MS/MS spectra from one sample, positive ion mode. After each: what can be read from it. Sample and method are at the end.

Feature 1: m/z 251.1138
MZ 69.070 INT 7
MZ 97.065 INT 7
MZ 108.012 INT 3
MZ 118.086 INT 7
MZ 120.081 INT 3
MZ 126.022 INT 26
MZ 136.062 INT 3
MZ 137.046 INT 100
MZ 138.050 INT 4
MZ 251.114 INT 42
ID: Best ion formula, uncertain: C11H15N4O3+. A better scan would help confirm this. (p = 0.62). Retention 1.0 min.
Peak assignments: 69.070 C5H9+ (loss of C6H6N4O3) | 97.065 C6H9O+ (loss of C5H6N4O2) | 118.086 C5H12NO2+ (loss of C6H3N3O) | 137.046 C5H5N4O+ (loss of C6H10O2) | 251.114 C11H15N4O3+ (precursor)

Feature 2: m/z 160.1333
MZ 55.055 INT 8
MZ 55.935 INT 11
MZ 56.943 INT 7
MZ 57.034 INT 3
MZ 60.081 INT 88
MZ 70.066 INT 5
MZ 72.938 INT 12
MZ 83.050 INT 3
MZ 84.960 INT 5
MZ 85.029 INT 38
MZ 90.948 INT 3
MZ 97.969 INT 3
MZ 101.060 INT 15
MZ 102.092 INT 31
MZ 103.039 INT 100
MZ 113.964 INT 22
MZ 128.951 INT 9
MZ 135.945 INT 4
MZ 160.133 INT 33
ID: Ion formula C8H18NO2+; adduct and structure open. (p = 0.93). Retention 1.0 min.
Peak assignments: 55.055 C4H7+ (loss of C4H11NO2) | 60.081 C3H10N+ (loss of C5H8O2) | 70.066 C4H8N+ (loss of C4H10O2) | 85.029 C4H5O2+ (loss of C4H13N) | 101.060 C5H9O2+ (loss of C3H9N) | 102.092 C5H12NO+ (loss of C3H6O) | 160.133 C8H18NO2+ (precursor)
Structure candidates for C8H18NO2 [M]+, most likely first: (2-hydroxy-4-oxopentyl)-trimethylazanium, CC(=O)CC(O)C[N+](C)(C)C (33%) | not listed (67%)

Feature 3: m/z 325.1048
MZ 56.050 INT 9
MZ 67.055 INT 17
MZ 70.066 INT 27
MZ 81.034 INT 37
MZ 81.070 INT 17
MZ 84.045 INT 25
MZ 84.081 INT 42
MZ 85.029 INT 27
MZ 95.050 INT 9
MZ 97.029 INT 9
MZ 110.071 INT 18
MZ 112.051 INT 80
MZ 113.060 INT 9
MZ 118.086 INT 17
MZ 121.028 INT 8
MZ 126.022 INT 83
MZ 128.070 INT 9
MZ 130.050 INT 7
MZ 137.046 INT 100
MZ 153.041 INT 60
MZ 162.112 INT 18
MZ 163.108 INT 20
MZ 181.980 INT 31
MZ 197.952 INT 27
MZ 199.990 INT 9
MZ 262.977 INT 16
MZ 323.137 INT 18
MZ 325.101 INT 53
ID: Fragments with one fitting formula: 163.108 C6H15N2O3+, 130.050 C5H8NO3+, 118.086 C5H12NO2+, 112.051 C4H6N3O+, 110.071 C5H8N3+, 97.029 C5H5O2+, 95.050 C6H7O+, 85.029 C4H5O2+, 84.081 C5H10N+, 84.045 C4H6NO+, 81.070 C6H9+, 81.034 C5H5O+, 70.066 C4H8N+, 67.055 C5H7+, 56.050 C3H6N+. Often a marker: 110.071 (histidine immonium), 84.081 (lysine or pipecolate immonium), 84.045 (glutamate or glutamine fragment); isomers are possible. Retention 1.1 min.

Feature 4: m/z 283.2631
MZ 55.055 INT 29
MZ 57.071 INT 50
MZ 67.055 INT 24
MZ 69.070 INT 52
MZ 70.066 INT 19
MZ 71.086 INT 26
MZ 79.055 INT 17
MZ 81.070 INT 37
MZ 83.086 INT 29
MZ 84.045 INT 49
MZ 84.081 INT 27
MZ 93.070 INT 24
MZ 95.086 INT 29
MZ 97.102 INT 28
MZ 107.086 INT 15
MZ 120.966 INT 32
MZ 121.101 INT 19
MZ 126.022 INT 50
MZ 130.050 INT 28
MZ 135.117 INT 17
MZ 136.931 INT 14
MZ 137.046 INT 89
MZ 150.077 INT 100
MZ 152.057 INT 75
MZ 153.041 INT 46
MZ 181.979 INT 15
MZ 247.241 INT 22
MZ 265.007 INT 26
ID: Fragments with one fitting formula: 97.102 C7H13+, 95.086 C7H11+, 83.086 C6H11+, 81.070 C6H9+, 79.055 C6H7+, 71.086 C5H11+, 70.066 C4H8N+, 69.070 C5H9+, 67.055 C5H7+, 57.071 C4H9+, 55.055 C4H7+. Often a marker: 70.066 (proline immonium); isomers are possible. Retention 1.1 min.

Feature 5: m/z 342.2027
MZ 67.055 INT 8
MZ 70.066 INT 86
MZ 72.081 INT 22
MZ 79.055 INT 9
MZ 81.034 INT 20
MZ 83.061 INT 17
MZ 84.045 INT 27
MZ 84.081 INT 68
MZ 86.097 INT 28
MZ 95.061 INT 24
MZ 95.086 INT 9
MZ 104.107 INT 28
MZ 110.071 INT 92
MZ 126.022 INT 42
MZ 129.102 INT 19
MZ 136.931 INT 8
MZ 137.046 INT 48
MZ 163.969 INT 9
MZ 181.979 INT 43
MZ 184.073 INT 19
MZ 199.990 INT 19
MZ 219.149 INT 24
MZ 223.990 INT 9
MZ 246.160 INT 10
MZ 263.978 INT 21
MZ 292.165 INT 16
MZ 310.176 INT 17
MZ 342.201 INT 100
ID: Fragments with one fitting formula: 110.071 C5H8N3+, 104.107 C5H14NO+, 95.086 C7H11+, 95.061 C5H7N2+, 86.097 C5H12N+, 84.081 C5H10N+, 84.045 C4H6NO+, 83.061 C4H7N2+, 81.034 C5H5O+, 79.055 C6H7+, 72.081 C4H10N+, 70.066 C4H8N+, 67.055 C5H7+. Often a marker: 110.071 (histidine immonium), 104.107 (choline), 84.081 (lysine or pipecolate immonium); isomers are possible. Retention 1.1 min.

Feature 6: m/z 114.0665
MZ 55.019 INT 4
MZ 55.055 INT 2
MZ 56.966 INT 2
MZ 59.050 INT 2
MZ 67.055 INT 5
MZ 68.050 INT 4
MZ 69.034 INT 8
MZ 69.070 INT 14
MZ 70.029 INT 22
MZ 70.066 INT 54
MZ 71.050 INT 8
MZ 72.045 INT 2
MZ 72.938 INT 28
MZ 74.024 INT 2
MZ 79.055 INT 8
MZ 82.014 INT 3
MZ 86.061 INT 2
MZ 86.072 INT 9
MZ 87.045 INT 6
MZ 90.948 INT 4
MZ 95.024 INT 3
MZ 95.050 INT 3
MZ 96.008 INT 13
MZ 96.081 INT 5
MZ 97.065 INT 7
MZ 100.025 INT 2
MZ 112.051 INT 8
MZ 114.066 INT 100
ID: Best ion formula, uncertain: C4H8N3O+. A better scan would help confirm this. Retention 1.1 min.

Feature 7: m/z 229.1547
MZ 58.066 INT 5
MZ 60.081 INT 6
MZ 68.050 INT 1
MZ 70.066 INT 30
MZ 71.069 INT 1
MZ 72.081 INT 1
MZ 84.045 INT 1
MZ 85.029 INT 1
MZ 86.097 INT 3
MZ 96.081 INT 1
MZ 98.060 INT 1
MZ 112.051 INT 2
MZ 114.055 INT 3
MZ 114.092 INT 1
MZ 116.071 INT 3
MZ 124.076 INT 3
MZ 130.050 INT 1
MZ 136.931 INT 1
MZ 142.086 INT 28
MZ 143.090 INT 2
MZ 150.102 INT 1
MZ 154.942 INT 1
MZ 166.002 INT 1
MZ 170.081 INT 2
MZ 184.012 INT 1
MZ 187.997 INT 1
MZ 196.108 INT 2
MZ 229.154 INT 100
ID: Tentatively Tmap, CC(C(=O)N1CCCC1C(=O)[O-])[N+](C)(C)C (C11H21N2O3, [M]+). (p = 0.69). Retention 1.1 min.
Peak assignments: 58.066 C3H8N+ (loss of C8H13NO3) | 60.081 C3H10N+ (loss of C8H11NO3) | 70.066 C4H8N+ (loss of C7H13NO3) | 86.097 C5H12N+ (loss of C6H9NO3) | 114.055 C5H8NO2+ (loss of C6H13NO) | 114.092 C6H12NO+ (loss of C5H9NO2) | 116.071 C5H10NO2+ (loss of C6H11NO) | 124.076 C7H10NO+ (loss of C4H11NO2) | 142.086 C7H12NO2+ (loss of C4H9NO) | 170.081 C8H12NO3+ (loss of C3H9N) | 229.154 C11H21N2O3+ (precursor)
Structure candidates for C11H20N2O3 [M]+, most likely first: Tmap, CC(C(=O)N1CCCC1C(=O)[O-])[N+](C)(C)C (69%) | not listed (31%)

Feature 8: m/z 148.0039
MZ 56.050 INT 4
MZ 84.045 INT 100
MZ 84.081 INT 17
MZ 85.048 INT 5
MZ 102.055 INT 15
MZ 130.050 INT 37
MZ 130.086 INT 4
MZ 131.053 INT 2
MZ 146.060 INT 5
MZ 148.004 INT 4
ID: Best ion formula, uncertain: C2H7NNaO3S+. The call may need more than this one scan. Much of the strong signal is not assigned to this ion. Retention 1.2 min.

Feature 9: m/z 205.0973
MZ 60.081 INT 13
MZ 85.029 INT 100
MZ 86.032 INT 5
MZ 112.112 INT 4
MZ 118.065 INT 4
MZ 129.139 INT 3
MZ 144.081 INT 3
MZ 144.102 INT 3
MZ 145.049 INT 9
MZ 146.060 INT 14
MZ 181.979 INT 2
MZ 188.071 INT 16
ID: [M+H]+ of C11H12N2O2, probably Tryptophan, NC(Cc1c[nH]c2ccccc12)C(=O)O. (p = 0.81). Retention 1.2 min.
Peak assignments: 85.029 C4H5O2+ (loss of C7H8N2) | 118.065 C8H8N+ (piece *c1c[nH]c2ccccc12) | 146.060 C9H8NO+ (loss of C2H5NO) | 188.071 C11H10NO2+ (loss of NH3)
Structure candidates for C11H12N2O2 [M+H]+, most likely first: Tryptophan, NC(Cc1c[nH]c2ccccc12)C(=O)O (81%) | not listed (19%)

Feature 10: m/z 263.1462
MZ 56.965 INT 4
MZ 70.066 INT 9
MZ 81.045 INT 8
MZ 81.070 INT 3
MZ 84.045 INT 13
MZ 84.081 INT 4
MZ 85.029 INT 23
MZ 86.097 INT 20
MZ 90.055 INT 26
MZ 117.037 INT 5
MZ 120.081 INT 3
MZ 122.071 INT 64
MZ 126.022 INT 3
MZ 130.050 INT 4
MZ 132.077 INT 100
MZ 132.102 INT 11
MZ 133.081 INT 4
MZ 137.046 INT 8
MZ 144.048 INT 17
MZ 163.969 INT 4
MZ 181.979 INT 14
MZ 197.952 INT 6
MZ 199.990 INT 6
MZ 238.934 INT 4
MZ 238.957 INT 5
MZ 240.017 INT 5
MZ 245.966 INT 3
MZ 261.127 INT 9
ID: Tentatively Creatine, CN(CC(=O)O)C(=N)N (C4H9N3O2, [2M+H]+). Another ion of the same compound would help confirm this. (p = 0.58). Retention 1.2 min.
Peak assignments: 70.066 C4H8N+ (loss of C4H11N5O4) | 81.045 C4H5N2+ (loss of C4H14N4O4) | 84.045 C4H6NO+ (loss of C4H13N5O3) | 84.081 C5H10N+ (loss of C3H9N5O4) | 85.029 C4H5O2+ (loss of C4H14N6O2) | 86.097 C5H12N+ (loss of C3H7N5O4) | 90.055 C3H8NO2+ (loss of C5H11N5O2) | 122.071 C6H8N3+ (loss of C2H11N3O4) | 132.077 C4H10N3O2+ (loss of C4H9N3O2) | 137.046 C5H5N4O+ (loss of C3H14N2O3)

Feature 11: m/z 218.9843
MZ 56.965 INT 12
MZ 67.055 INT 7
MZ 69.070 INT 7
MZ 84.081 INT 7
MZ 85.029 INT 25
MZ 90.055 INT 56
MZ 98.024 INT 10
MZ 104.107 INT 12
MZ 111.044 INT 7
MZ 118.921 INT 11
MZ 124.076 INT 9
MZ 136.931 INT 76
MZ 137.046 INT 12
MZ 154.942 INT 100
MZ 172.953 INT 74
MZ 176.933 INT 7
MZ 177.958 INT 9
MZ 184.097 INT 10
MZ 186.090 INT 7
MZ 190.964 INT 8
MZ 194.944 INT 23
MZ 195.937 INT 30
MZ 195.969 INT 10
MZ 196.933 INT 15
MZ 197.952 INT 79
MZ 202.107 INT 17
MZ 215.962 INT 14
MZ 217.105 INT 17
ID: Reads as inorganic or metal-containing ion. (p = 0.80). Retention 1.2 min.

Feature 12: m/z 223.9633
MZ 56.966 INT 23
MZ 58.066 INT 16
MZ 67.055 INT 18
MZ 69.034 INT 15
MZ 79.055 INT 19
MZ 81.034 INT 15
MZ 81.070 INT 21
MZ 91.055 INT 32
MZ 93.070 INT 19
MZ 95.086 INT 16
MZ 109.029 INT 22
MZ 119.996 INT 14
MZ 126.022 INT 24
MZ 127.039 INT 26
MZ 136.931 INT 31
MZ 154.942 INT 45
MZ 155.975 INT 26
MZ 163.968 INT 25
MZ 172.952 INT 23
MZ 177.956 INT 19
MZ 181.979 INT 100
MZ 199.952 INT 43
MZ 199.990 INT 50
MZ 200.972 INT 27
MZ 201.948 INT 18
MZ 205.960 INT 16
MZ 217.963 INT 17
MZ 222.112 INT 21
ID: Unassigned. Retention 1.2 min.

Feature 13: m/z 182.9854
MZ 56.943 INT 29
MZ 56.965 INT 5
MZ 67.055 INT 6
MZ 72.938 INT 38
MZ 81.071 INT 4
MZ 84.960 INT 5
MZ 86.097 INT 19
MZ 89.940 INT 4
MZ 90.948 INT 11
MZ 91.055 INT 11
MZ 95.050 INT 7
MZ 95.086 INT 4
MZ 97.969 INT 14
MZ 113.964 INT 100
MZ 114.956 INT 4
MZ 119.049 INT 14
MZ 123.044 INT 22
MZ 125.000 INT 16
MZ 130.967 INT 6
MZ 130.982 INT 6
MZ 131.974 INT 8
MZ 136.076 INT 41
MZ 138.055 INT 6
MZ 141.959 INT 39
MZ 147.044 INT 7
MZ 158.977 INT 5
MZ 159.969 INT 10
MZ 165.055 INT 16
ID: Reads as inorganic or metal-containing ion. (p = 0.80). Retention 1.2 min.

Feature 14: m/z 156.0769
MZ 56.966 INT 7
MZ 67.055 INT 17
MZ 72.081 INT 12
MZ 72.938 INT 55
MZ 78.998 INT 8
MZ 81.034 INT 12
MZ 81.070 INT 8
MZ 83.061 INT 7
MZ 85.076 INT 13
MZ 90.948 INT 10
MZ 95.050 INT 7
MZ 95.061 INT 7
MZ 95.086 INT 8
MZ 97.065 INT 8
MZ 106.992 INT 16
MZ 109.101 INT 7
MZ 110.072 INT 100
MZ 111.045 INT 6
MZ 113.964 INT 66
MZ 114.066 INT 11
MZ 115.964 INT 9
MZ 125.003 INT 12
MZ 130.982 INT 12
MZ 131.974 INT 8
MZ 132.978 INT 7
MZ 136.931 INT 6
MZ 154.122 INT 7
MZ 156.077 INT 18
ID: Best structure, with high confidence: histidine, NC(Cc1c[nH]cn1)C(=O)O (C6H9N3O2, [M+H]+). Retention 1.2 min.

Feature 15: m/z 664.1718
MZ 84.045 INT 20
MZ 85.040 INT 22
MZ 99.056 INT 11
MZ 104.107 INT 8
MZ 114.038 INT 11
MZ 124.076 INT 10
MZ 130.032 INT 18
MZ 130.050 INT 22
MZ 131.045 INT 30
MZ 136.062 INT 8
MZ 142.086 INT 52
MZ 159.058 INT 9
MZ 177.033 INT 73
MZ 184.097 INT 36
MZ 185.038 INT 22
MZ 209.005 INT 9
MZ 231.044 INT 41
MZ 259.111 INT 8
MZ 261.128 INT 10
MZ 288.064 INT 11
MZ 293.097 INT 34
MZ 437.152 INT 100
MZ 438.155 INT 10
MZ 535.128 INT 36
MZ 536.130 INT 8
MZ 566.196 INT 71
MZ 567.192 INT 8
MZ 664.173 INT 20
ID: Neutral losses: H3PO4 to 566.196. Fragments with one fitting formula: 130.050 C5H8NO3+, 104.107 C5H14NO+, 99.056 C4H7N2O+, 85.040 C3H5N2O+, 84.045 C4H6NO+. Often a marker: 84.045 (glutamate or glutamine fragment); isomers are possible. Retention 1.2 min.

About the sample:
Source: Mus musculus
Instrument: Q Exactive
Study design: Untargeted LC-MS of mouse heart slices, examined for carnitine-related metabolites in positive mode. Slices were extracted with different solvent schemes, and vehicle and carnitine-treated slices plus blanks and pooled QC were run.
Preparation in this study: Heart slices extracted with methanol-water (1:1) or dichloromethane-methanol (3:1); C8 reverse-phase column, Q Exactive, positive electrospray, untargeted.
Extract: methanol-water (1:1)
Method: C8 column, positive mode, Q Exactive
Material: heart slices
Latitude and longitude as deposited: 35.19 N, 97.44 W
Study: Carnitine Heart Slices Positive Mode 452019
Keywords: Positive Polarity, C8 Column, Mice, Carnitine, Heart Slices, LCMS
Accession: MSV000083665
